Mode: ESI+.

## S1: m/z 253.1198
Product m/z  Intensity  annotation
87.0455  2
87.0568  3
107.0872  3
120.0810  77  C8H10N+
121.0845  7
125.0978  7
144.0827  2
149.0616  3
162.0916  5  C10H12NO+ (loss of C2H5NO3)
166.0862  100  C9H12NO2+ (loss of C3H5NO2)
167.0896  12
207.1129  26  C11H15N2O2+ (loss of CH2O2)
208.1186  3
210.0144  4
235.1083  7  C12H15N2O3+ (loss of H2O)
253.1205  23  precursor
Call: [M+H]+ of C12H16N2O4; probably Ser-phe, NC(CO)C(=O)NC(Cc1ccccc1)C(=O)O or a near isomer. Class: Carboxylic acids and derivatives. Estimated probability 0.90. Observed at 0.9 min.
Candidates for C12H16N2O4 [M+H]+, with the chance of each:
Ser-phe, NC(CO)C(=O)NC(Cc1ccccc1)C(=O)O: 0.90
other: 0.10

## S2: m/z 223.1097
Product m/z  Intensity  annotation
95.0494  2
107.0858  2
116.9664  3
120.0810  100  C8H10N+
121.0844  10
131.0493  2
149.0600  3
155.9745  4
156.9971  3
166.0862  59  C9H12NO2+ (loss of C2H3NO)
167.0898  6
168.9973  3
177.1023  19  C10H13N2O+ (loss of CH2O2)
178.0868  3
178.1061  3
179.0692  2
183.0131  3
183.0996  3
200.9717  3
206.0786  3
223.1084  3  precursor
Call: [M+H]+ of C11H14N2O3; a weak lead is Glycyl-phenylalanine, NCC(=O)NC(Cc1ccccc1)C(=O)O or something close to it. Estimated probability 0.52. Observed at 0.9 min.
Candidates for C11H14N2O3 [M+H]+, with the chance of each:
Glycyl-phenylalanine, NCC(=O)NC(Cc1ccccc1)C(=O)O: 0.11
other: 0.89

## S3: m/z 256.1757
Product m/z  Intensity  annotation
81.0713  3
89.0602  100  C4H9O2+ from *CCOCCO
90.0636  5
123.1185  4
133.0860  66  C6H13O3+ from *CCOCCOCCO
134.0893  6
151.0967  6  C6H15O4+ from *OCCOCCOCCO
177.1122  10  C8H17O4+ from *CCOCCOCCOCCO
195.1257  4
239.1271  6
239.1487  77  C10H23O6+ (loss of NH3)
240.1525  11
Call: Likely pentaethylene glycol, OCCOCCOCCOCCOCCO (C10H22O6, [M+NH4]+). Class: Organooxygen compounds. Estimated probability 0.90. Observed at 0.9 min.
Candidates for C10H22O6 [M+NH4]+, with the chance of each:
pentaethylene glycol, OCCOCCOCCOCCOCCO: 0.90
other: 0.10

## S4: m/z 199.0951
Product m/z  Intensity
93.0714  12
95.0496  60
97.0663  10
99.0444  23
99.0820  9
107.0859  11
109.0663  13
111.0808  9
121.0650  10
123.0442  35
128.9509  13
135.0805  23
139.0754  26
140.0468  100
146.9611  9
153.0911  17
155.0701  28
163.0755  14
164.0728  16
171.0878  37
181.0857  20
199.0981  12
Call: Mass differences fit H2O to 181.0857. Low-mass fragments fit 171.0878 C6H11N4O2+, 135.0805 C9H11O+, 123.0442 C7H7O2+, 121.0650 C8H9O+, 111.0808 C7H11O+, 107.0859 C8H11+, 99.0444 C5H7O2+, 95.0496 C6H7O+. Observed at 0.9 min.

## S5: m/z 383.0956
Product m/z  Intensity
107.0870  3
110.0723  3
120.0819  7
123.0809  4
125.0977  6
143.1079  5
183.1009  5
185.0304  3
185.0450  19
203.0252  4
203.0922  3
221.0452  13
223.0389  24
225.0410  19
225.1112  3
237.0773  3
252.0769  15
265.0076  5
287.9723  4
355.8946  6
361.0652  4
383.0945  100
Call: Low-mass fragments fit 123.0809 C8H11O+. Candidate ion formulas, none certain: C11H20N4O9P+ (72% of fragment height). Observed at 0.9 min.

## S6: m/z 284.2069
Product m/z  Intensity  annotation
89.0602  56  C4H9O2+
90.0635  3
133.0860  50  C6H13O3+
134.0892  3
151.0966  4  C6H15O4+
177.1122  8
195.1224  4
217.0746  2
239.1488  100  C10H23O6+ (loss of C2H7N)
240.1523  13
245.0695  2
Call: [M+NH4]+ of C12H26O6; best candidate, uncertain: 3,6,9,12,15-Pentaoxaheptadecan-1-ol, CCOCCOCCOCCOCCOCCO. Class: Organooxygen compounds. Estimated probability 0.55. Observed at 0.9 min.
Candidates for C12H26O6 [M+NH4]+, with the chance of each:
3,6,9,12,15-Pentaoxaheptadecan-1-ol, CCOCCOCCOCCOCCOCCO: 0.55
other: 0.45

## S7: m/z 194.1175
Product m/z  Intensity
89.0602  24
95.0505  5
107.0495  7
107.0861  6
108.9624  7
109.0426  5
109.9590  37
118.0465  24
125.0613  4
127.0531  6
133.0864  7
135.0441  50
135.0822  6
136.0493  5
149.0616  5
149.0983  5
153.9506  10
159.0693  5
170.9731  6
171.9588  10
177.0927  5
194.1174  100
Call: Ion formula C11H16NO2+; adduct and structure open. Observed at 1.0 min.

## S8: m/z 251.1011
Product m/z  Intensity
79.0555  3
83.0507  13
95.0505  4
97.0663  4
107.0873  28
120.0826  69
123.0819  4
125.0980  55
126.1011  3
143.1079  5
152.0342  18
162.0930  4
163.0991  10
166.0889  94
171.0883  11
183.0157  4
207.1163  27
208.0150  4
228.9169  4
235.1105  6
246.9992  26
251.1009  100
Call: Ion formula C10H16N2NaO4+; adduct and structure open. Another ion of the same compound would help confirm this. Much of the strong signal is not assigned to this ion. Observed at 1.0 min.

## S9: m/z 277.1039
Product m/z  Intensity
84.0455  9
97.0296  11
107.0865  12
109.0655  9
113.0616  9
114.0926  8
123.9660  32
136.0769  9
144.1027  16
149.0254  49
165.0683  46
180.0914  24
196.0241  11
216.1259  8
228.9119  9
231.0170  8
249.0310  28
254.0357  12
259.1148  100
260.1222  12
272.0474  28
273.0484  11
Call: Low-mass fragments fit 144.1027 C7H14NO2+, 109.0655 C7H9O+. Observed at 1.0 min.

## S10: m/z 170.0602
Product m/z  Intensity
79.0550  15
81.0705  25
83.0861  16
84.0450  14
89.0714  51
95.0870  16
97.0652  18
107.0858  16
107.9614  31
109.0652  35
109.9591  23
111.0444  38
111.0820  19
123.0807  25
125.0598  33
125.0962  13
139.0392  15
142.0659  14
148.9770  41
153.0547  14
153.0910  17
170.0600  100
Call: Ion formula C11H8NO+; adduct and structure open. Another ion of the same compound would help confirm this. Much of the strong signal is not assigned to this ion. Observed at 1.1 min.

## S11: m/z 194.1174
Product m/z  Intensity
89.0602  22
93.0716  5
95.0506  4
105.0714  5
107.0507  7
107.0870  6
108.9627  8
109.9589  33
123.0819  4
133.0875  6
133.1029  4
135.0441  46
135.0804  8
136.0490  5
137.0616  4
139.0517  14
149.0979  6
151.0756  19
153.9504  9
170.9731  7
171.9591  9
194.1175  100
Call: Ion formula C11H16NO2+; adduct and structure open. Observed at 1.1 min.

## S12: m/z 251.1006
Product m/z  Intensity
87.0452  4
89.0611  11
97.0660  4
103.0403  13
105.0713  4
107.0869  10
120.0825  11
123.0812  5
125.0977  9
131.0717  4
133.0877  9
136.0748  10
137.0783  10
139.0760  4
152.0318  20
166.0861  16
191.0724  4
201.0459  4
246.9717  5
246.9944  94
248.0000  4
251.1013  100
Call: Ion formula C10H16N2NaO4+; adduct and structure open. Another ion of the same compound would help confirm this. Observed at 1.1 min.

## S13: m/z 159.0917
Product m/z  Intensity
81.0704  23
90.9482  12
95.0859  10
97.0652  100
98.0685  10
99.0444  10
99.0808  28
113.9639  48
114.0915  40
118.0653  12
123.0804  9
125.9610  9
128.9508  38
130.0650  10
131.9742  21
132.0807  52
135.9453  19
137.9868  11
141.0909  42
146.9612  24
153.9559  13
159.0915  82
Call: Ion formula C10H11N2+; adduct and structure open. This scan alone may not settle the call. Much of the strong signal is not assigned to this ion. Observed at 1.1 min.

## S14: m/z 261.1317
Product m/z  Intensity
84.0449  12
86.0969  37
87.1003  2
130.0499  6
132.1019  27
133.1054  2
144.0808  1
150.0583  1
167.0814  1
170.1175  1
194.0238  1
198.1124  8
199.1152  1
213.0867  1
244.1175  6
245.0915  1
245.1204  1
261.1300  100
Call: Low-mass fragments fit 132.1019 C6H14NO2+, 86.0969 C5H12N+, 84.0449 C4H6NO+. Possible markers: 86.0969 (leucine or isoleucine immonium), 84.0449 (glutamate or glutamine fragment). Observed at 1.1 min.

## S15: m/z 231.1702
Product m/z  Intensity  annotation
84.0449  19  C4H6NO+
84.9612  13
85.0660  6
86.0970  100  C5H12N+
87.1012  12
95.0504  13
97.0654  20  C6H9O+
99.0452  6
111.0820  17
113.0610  6
116.0724  17
117.0752  6
118.0877  17
132.1021  86  C6H14NO2+ (loss of C5H9NO)
151.0768  6
170.0286  6
184.1190  19
185.1672  18
209.9996  7
214.0182  6
215.0925  6
231.1702  73  precursor
Call: Ion C11H23N2O3+, likely [M+H]+ of C11H22N2O3; structure open. Class: Carboxylic acids and derivatives. This scan alone may not settle the call. Estimated probability 0.77. Observed at 1.1 min.

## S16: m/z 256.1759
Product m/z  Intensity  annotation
81.0710  7
84.9612  26
89.0602  100  C4H9O2+
95.0507  6
95.0867  6
97.0659  7
99.0454  14
107.0866  6  C8H11+
109.0660  8
111.0451  6  C6H7O2+
111.0820  19
114.0923  6
123.0813  11  C8H11O+
131.0743  7
133.0860  80  C6H13O3+
198.0464  7
216.0540  63
232.9308  7
234.0680  7
239.1280  12
239.1486  73  C10H23O6+ (loss of NH3)
240.1560  7
Call: [M+NH4]+ of C10H22O6; best candidate, uncertain: pentaethylene glycol, OCCOCCOCCOCCOCCO. Estimated probability 0.51. Observed at 1.1 min.
Candidates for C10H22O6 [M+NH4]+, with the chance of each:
pentaethylene glycol, OCCOCCOCCOCCOCCO: 0.51
other: 0.49

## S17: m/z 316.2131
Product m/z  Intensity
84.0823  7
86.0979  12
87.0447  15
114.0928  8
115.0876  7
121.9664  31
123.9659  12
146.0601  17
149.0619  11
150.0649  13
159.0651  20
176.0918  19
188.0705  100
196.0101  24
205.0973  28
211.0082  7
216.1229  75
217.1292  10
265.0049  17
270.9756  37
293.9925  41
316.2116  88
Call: Tentative composition C16H30NO5+. This scan alone may not settle the call. Much of the strong signal is not assigned to this ion. Observed at 1.1 min.

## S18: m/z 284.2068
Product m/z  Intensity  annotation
86.0975  3
87.0445  18  C4H7O2+
89.0602  65  C4H9O2+
90.0642  3
95.0868  4
114.0922  5
115.0882  13
116.0719  3
133.0859  49  C6H13O3+
143.1192  3
151.0980  3
177.1148  11
239.1267  5
239.1487  100  C10H23O6+ (loss of C2H7N)
240.1521  16
261.0044  3
261.0580  6
261.9630  7
262.9673  14
267.1614  10
279.0119  12
279.9694  11
Call: Ion C12H30NO6+, likely [M+NH4]+ of C12H26O6; structure open. This scan alone may not settle the call. Estimated probability 0.80. Observed at 1.1 min.
Candidates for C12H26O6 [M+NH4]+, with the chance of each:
3,6,9,12,15-Pentaoxaheptadecan-1-ol, CCOCCOCCOCCOCCOCCO: 0.25
other: 0.75

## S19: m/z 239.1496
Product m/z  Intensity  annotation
84.9611  18
89.0602  100  C4H9O2+
93.0713  7
95.0506  8
99.0456  8
109.0664  7
111.0456  6
123.0822  6
133.0859  42  C6H13O3+
163.0751  10
179.0728  6
181.0520  7
188.0620  7
194.9465  7
195.1253  10
198.0463  6
216.0541  40
217.9627  7
221.0838  7
223.0982  7
234.0683  8
239.1526  8
Call: [M+H]+ of C10H22O6; best candidate, uncertain: pentaethylene glycol, OCCOCCOCCOCCOCCO. Estimated probability 0.53. Observed at 1.1 min.
Candidates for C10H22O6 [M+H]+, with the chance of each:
pentaethylene glycol, OCCOCCOCCOCCOCCO: 0.53
other: 0.47

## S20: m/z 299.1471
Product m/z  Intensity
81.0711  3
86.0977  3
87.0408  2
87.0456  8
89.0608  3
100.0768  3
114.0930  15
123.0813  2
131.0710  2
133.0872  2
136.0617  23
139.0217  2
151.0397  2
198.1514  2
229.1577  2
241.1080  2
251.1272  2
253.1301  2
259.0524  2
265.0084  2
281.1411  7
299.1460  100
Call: Low-mass fragments fit 131.0710 C6H11O3+, 123.0813 C8H11O+. Observed at 1.1 min.

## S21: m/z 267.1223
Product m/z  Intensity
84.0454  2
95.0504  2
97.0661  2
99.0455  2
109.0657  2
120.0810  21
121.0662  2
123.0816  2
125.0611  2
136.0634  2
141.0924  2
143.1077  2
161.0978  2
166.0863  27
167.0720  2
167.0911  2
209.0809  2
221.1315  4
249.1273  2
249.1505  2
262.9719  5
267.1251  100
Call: Low-mass fragments fit 120.0810 C8H10N+, 109.0657 C7H9O+. Possible markers: 120.0810 (phenylalanine immonium). Observed at 1.1 min.

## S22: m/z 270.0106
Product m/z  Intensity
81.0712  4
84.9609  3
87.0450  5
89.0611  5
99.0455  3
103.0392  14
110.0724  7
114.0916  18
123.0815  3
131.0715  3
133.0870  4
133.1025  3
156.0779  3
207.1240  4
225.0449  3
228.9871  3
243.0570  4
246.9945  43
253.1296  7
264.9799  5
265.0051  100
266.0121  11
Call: Not annotated. Observed at 1.2 min.

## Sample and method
Organism or sample type: Homo sapiens
Mass spectrometer: Q Exactive
Preparation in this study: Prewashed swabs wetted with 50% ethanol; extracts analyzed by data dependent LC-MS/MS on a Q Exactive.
Material: skin and surface swab
Extract: 50% ethanol swab
Study: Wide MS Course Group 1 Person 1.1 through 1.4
